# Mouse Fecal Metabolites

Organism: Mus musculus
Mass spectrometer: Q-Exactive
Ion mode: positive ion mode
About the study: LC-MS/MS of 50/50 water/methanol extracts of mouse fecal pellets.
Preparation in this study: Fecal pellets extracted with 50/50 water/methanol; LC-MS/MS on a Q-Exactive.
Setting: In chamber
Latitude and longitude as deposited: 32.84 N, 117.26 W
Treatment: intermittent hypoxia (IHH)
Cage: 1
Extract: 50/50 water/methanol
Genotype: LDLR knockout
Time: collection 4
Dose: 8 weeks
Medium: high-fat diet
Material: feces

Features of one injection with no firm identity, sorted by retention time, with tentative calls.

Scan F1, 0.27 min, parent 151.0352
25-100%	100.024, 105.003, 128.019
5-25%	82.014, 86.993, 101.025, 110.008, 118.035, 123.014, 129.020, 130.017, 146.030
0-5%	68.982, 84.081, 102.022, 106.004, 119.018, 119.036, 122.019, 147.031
Reads as magnesium adduct ion (MgC5H7N2O2+). Estimated probability 0.79.

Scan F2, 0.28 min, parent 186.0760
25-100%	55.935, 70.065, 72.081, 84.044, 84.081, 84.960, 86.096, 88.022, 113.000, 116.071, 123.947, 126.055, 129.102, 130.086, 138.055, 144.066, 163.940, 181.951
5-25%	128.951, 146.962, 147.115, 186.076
C8H12NO4+; most likely C8H11NO4 as [M+H]+. No structure assigned. Estimated probability 0.77.
Peaks:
- 70.065 C4H8N+
- 72.081 C4H10N+
- 84.044 C4H6NO+
- 84.081 C5H10N+
- 86.096 C5H12N+
- 116.071 C5H10NO2+
- 126.055 C6H8NO2+
- 130.086 C6H12NO2+
- 138.055 C7H8NO2+
- 144.066 C6H10NO3+
- 186.076 precursor

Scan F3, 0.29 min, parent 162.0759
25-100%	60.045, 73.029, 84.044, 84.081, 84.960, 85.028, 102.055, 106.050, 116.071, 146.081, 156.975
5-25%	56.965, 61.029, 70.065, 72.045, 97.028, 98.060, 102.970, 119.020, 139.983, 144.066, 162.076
C6H12NO4+; most likely C6H11NO4 as [M+H]+. No structure assigned. Estimated probability 0.75.
Peaks:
- 60.045 C2H6NO+
- 61.029 C2H5O2+
- 70.065 C4H8N+
- 72.045 C3H6NO+
- 73.029 C3H5O2+
- 84.044 C4H6NO+
- 84.081 C5H10N+
- 85.028 C4H5O2+
- 97.028 C5H5O2+
- 98.060 C5H8NO+
- 102.055 C4H8NO2+
- 106.050 C3H8NO3+
- 116.071 C5H10NO2+
- 144.066 C6H10NO3+
- 162.076 precursor

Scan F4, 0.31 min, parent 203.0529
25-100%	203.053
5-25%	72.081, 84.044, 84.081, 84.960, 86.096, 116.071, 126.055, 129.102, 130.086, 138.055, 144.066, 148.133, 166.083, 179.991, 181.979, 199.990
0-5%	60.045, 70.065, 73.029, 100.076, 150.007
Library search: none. No confident formula. Small ions: 84.044 C4H6NO+, 73.029 C3H5O2+, 60.045 C2H6NO+. Often a marker: 84.044 (glutamate or glutamine fragment); isomers are possible.

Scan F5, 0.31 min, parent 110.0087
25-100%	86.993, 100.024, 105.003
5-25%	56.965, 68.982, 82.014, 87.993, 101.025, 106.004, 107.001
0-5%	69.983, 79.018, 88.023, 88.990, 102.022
Reads as magnesium adduct ion (MgC3H4NO2+). Estimated probability 0.96.

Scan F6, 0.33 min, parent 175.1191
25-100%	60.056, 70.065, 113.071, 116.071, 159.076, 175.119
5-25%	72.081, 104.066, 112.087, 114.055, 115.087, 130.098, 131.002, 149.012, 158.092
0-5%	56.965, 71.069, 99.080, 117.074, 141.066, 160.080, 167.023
[M+H]+ of C6H14N4O2, probably Arginine, NC(N)=NCCCC(N)C(=O)O. Estimated probability 0.88.
Peaks:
- 70.065 C4H8N+
- 72.081 C4H10N+
- 112.087 C5H10N3+
- 113.071 C5H9N2O+
- 114.055 C5H8NO2+
- 115.087 C5H11N2O+
- 116.071 C5H10NO2+ (piece *CCCC(N)C(=O)O)
- 130.098 C5H12N3O+
- 158.092 C6H12N3O2+
- 175.119 precursor
Structure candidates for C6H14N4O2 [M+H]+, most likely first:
- Arginine, NC(N)=NCCCC(N)C(=O)O: 0.88
- something else: 0.12

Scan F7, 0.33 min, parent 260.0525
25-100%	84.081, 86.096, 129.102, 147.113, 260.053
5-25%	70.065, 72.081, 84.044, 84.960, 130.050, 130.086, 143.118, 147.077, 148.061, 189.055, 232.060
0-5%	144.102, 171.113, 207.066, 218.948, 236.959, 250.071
Tentative composition C8H15KNO6+. This ion alone may not settle the call. Estimated probability 0.61.
Peaks:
- 70.065 C4H8N+
- 72.081 C4H10N+
- 84.044 C4H6NO+
- 84.081 C5H10N+
- 86.096 C5H12N+
- 130.050 C5H8NO3+
- 130.086 C6H12NO2+
- 148.061 C5H10NO4+
- 260.053 precursor

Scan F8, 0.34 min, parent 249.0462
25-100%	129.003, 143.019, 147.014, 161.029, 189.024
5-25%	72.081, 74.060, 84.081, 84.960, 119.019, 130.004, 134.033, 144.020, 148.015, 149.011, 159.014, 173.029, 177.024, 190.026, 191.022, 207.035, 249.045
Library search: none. No confident formula. Precursor loses C2H2O to 207.035, C2H4O2 to 189.024.

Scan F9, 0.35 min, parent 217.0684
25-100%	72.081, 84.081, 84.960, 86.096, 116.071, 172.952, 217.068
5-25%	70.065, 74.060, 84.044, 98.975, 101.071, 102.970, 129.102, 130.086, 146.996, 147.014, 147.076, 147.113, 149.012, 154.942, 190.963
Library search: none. No confident formula. Small ions: 101.071 C4H9N2O+, 84.044 C4H6NO+, 74.060 C3H8NO+, 70.065 C4H8N+. Often a marker: 70.065 (proline immonium); isomers are possible.

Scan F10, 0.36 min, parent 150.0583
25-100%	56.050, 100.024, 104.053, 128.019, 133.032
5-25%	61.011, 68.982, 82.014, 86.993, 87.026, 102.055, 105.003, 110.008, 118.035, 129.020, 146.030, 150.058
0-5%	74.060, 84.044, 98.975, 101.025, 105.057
Ion formula C5H12NO2S+; adduct and structure open. Much of the strong signal is not assigned to this ion.

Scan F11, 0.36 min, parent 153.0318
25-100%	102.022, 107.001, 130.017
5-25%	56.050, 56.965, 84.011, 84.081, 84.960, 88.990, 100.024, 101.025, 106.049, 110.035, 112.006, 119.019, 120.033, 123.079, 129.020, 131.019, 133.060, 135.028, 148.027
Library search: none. No confident formula. Small ions: 56.050 C3H6N+.

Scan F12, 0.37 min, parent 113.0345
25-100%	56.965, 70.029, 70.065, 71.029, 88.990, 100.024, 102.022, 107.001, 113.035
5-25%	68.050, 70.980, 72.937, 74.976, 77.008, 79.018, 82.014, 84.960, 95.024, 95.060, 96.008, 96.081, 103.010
C4H5N2O2+; most likely C4H4N2O2 as [M+H]+. No structure assigned. Much of the strong signal is not assigned to this ion.

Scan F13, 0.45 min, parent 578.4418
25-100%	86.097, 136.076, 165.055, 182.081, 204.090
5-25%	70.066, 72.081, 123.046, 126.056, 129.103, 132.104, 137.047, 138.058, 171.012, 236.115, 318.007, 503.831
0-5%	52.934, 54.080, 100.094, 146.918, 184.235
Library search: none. No confident formula. Small ions: 129.103 C6H13N2O+, 86.097 C5H12N+, 72.081 C4H10N+, 70.066 C4H8N+. Often a marker: 86.097 (leucine or isoleucine immonium); isomers are possible.

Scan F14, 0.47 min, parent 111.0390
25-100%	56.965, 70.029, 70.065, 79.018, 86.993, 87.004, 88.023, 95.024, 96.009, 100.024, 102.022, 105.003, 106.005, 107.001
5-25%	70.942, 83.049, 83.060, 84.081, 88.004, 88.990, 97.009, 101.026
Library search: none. No confident formula.

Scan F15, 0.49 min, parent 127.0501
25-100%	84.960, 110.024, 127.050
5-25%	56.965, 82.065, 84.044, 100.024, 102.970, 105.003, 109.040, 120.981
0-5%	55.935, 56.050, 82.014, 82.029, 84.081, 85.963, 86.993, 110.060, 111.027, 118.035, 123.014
[M+H]+ of C5H6N2O2, probably Thymine, Cc1cnc(O)nc1O.

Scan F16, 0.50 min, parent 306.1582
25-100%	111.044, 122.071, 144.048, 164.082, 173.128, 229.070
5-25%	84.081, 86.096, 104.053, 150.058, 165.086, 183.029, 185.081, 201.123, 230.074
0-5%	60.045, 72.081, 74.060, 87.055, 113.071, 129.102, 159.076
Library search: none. No confident formula. Small ions: 86.096 C5H12N+, 84.081 C5H10N+. Often a marker: 86.096 (leucine or isoleucine immonium); isomers are possible.

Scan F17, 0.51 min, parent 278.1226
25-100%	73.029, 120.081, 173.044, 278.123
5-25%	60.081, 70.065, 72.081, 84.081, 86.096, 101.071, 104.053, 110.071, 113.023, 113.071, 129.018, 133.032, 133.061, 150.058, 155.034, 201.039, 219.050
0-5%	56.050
Tentative composition C11H20NO7+. Estimated probability 0.53.
Peaks:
- 56.050 C3H6N+
- 60.081 C3H10N+
- 70.065 C4H8N+
- 72.081 C4H10N+
- 73.029 C3H5O2+
- 84.081 C5H10N+
- 86.096 C5H12N+
- 113.023 C5H5O3+
- 120.081 C8H10N+
- 129.018 C5H5O4+
- 173.044 C7H9O5+
- 201.039 C8H9O6+
- 219.050 C8H11O7+
- 278.123 precursor
Structure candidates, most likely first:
- C[N+](C)(C)CCOC(=O)CC(O)(CC(=O)O)C(=O)O as [M]+: 0.30
- C[N+](C)(C)CCOC(=O)C(O)(CC(=O)O)CC(=O)O as [M+H]+: 0.04
- C[N+](C)(C)CCOC(=O)CC(C(=O)O)C(O)C(=O)O as [M]+: 0.04
- C[N+](C)(C)CCOC(=O)C(O)C(CC(=O)O)C(=O)O as [M]+: 0.03
- something else: 0.59

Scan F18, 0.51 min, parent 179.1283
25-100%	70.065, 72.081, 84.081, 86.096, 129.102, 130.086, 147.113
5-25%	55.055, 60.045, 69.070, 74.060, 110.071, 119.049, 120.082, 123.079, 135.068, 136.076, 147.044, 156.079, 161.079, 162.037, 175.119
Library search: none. Formula candidates: C9H15N4+ (49% of fragment height). Small ions: 86.096 C5H12N+, 84.081 C5H10N+, 72.081 C4H10N+, 70.065 C4H8N+. Often a marker: 86.096 (leucine or isoleucine immonium), 84.081 (lysine or pipecolate immonium), 70.065 (proline immonium); isomers are possible.

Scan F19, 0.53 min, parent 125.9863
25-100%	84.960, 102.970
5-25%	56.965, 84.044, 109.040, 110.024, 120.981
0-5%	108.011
Reads as calcium adduct ion (CaC3H4NO2+). Estimated probability 0.65.

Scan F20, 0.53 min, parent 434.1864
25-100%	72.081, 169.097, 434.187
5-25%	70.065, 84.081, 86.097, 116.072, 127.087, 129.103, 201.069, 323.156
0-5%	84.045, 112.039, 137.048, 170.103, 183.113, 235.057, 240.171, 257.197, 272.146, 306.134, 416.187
C17H32N5O4S2+; most likely C17H31N5O4S2 as [M+H]+. No structure assigned. This scan alone may not settle the call. Estimated probability 0.75.
Peaks:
- 70.065 C4H8N+
- 72.081 C4H10N+
- 84.045 C4H6NO+
- 84.081 C5H10N+
- 86.097 C5H12N+
- 112.039 C5H6NO2+
- 127.087 C6H11N2O+
- 129.103 C6H13N2O+
- 137.048 C7H7NO2+•
- 169.097 C8H13N2O2+
- 183.113 C9H15N2O2+
- 240.171 C12H22N3O2+
- 257.197 C12H25N4O2+
- 272.146 C11H20N4O4+•
- 434.187 precursor

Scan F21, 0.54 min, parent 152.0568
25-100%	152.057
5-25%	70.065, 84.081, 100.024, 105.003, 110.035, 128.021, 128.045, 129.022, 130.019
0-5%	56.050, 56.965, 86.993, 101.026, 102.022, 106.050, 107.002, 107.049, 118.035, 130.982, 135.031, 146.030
Ion formula C5H6N5O+; adduct and structure open.

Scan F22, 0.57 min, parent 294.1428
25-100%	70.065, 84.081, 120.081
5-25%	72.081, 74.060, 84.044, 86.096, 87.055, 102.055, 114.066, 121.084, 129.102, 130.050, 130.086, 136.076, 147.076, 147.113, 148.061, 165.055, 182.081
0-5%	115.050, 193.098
Likely Phe-Gln, NC(=O)CCC(NC(=O)C(N)Cc1ccccc1)C(=O)O or a close isomer (C14H19N3O4, [M+H]+). Estimated probability 0.78.
Peaks:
- 70.065 C4H8N+
- 72.081 C4H10N+
- 74.060 C3H8NO+
- 84.044 C4H6NO+
- 84.081 C5H10N+
- 86.096 C5H12N+
- 87.055 C3H7N2O+
- 102.055 C4H8NO2+
- 114.066 C4H8N3O+
- 115.050 C4H7N2O2+
- 120.081 C8H10N+
- 129.102 C6H13N2O+
- 130.050 C5H8NO3+
- 130.086 C6H12NO2+
- 136.076 C8H10NO+
- 147.076 C5H11N2O3+
- 147.113 C6H15N2O2+
- 148.061 C5H10NO4+
- 165.055 C9H9O3+
- 182.081 C9H12NO3+
- 193.098 C10H13N2O2+
Structure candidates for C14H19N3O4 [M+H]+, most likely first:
- Phe-Gln, NC(=O)CCC(NC(=O)C(N)Cc1ccccc1)C(=O)O: 0.39
- something else: 0.61
